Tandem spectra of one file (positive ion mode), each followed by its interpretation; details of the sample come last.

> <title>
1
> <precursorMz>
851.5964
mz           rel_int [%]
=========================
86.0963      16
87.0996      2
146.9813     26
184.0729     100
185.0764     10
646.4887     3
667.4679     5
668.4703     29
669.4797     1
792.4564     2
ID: Likely the lipid PC 40:6;O (C48H84NO9P, [M+H]+). What was isolated is the M+1 isotope of that ion. Confidence 0.83. The spectrum may be mixed. RT 772 s. CE 27.5.

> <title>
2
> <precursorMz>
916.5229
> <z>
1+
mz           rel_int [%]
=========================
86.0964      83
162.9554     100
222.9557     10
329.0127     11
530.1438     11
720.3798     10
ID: Likely the lipid PC 44:12 (C52H80NO8P, [M+K]+). Another ion of the same compound would help confirm this. Confidence 0.73. RT 783 s. CE 27.5.
Assigned peaks: 86.0964: C5H12N+; 162.9554: C2H5KO4P+; 222.9557: C7H5KO4P+; 720.3798: C40H60KNO6P+

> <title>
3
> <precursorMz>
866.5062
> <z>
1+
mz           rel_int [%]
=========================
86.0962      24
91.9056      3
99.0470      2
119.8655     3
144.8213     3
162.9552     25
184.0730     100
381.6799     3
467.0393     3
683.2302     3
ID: Tentatively the lipid PC 40:9 (C48H78NO8P, [M+K]+). Another ion of the same compound would help confirm this. Confidence 0.67. RT 770 s. CE 27.5.
Assigned peaks: 86.0962: C5H12N+; 162.9552: C2H5KO4P+

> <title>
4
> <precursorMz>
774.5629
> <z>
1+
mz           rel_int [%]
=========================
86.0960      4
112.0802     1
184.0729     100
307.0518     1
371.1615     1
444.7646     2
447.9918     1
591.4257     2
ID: C42H81NO9P+; most likely C42H80NO9P as [M+H]+. No structure assigned. Class: Glycerophospholipids. Confidence 0.80. RT 771 s. CE 27.5.

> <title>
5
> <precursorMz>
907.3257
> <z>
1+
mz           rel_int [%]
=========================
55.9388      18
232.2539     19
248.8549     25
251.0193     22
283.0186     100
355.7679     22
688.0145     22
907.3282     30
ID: Ion formula probably C53H58KO7P2+. Another ion of the same compound would help confirm this. RT 786 s. CE 27.5.

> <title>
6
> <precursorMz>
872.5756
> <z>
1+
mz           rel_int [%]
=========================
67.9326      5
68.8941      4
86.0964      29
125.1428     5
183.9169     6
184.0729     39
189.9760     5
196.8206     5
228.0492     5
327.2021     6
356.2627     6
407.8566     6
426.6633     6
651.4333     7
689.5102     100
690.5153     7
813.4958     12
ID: Likely the lipid PC 40:6;O (C48H84NO9P, [M+Na]+). Confidence 0.71. RT 770 s. CE 27.5.
Assigned peaks: 86.0964: C5H12N+; 228.0492: C9H10NO6+

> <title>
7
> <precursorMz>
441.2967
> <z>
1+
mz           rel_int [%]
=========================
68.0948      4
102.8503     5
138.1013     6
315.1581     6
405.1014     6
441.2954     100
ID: Composition C26H42NaO4+; not identified further. Another ion of the same compound would help confirm this. RT 781 s. CE 27.5.

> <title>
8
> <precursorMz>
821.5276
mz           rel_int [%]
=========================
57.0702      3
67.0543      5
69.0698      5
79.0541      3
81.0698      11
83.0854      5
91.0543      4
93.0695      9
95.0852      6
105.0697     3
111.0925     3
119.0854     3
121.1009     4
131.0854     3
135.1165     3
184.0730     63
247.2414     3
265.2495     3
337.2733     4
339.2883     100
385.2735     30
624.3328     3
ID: Small ions: 95.0852 C7H11+, 93.0695 C7H9+, 81.0698 C6H9+, 67.0543 C5H7+. Formula: undetermined. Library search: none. RT 786 s. CE 27.5.

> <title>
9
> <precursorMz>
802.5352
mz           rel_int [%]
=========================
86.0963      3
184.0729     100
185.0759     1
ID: C46H77NO8P+; most likely C46H78NO9P as [M+H-H2O]+. No structure assigned. Class: Glycerophospholipids. Confidence 0.81. The spectrum may be mixed. RT 771 s. CE 27.5.

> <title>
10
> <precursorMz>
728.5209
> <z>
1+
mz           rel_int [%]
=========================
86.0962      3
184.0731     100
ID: Lipid PC 32:3 (C40H74NO8P, [M+H]+); chains and positions are not fixed. Confidence 0.97. RT 782 s. CE 27.5.

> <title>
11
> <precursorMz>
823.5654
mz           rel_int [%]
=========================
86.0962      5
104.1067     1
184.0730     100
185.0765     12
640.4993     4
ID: Likely the lipid PC 38:6;O (C46H80NO9P, [M+H]+). What was isolated is the M+1 isotope of that ion. Confidence 0.83. RT 770 s. CE 27.5.

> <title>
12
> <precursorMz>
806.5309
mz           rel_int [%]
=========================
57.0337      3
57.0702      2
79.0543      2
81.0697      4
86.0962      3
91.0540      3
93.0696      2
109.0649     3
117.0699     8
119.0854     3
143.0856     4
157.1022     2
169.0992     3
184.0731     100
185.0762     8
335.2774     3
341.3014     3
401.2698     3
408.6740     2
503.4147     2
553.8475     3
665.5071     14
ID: Ion formula probably C45H77NO9P+. Confidence 0.64. RT 779 s. CE 27.5.
Assigned peaks: 117.0699: C9H9+; 143.0856: C11H11+; 665.5071: C43H70O3P+

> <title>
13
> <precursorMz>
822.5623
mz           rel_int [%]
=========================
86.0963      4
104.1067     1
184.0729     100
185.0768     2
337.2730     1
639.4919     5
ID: Likely the lipid PC 38:6;O (C46H80NO9P, [M+H]+). Confidence 0.89. RT 770 s. CE 27.5.

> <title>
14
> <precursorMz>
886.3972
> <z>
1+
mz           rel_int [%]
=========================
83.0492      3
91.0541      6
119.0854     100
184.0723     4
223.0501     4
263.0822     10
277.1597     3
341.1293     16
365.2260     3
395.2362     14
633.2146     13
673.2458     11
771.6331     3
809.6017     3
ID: C53H62NO7P2+; most likely C53H58O7P2 as [M+NH4]+. No structure assigned. Confidence 0.79. RT 784 s. CE 27.5.
Structure candidates for C53H58O7P2 [M+NH4]+, most likely first: CC(C)(c1ccccc1)c1ccc(OP2OCC3(CO2)COP(=O)(Oc2ccc(C(C)(C)c4ccccc4)cc2C(C)(C)c2ccccc2)OC3)c(C(C)(C)c2ccccc2)c1 (in silico) (6%); CC(C)(c1ccccc1)c1ccc(OP2(=O)OCC3(CO2)COP(=O)(c2ccc(C(C)(C)c4ccccc4)cc2C(C)(C)c2ccccc2)OC3)c(C(C)(C)c2ccccc2)c1 (in silico) (3%); CC(C)(c1ccccc1)c1ccc(OP2(=O)OCC3(COP(C)(=O)Oc4c3cc(C(C)(C)c3ccccc3)cc4C(C)(C)c3ccccc3)CO2)c(C(C)(C)c2ccccc2)c1 (in silico) (3%); not listed (88%)
Assigned peaks: 91.0541: C7H7+; 119.0854: C9H11+; 223.0501: C4H17O6P2+; 263.0822: C14H16O3P+; 341.1293: C20H22O3P+; 395.2362: C29H31O+; 633.2146: C35H39O7P2+; 673.2458: C38H43O7P2+

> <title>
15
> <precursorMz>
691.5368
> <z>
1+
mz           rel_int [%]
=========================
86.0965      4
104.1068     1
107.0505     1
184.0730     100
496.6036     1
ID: Likely the lipid SM 32:1;O3 (C37H75N2O7P, [M+H]+). Confidence 0.72. RT 784 s. CE 27.5.
Assigned peaks: 86.0965: C5H12N+

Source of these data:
Mass spectrometer: Thermo Q Exactive Orbitrap
Run type: pooled QC
Method: positive mode
This injection: genotype: WT; material: Heart; sample source: Heart; chromatography: Reversed phase; Imtakt Cadenza CD-C18 (150 x 2.1mm, 3um)
Study: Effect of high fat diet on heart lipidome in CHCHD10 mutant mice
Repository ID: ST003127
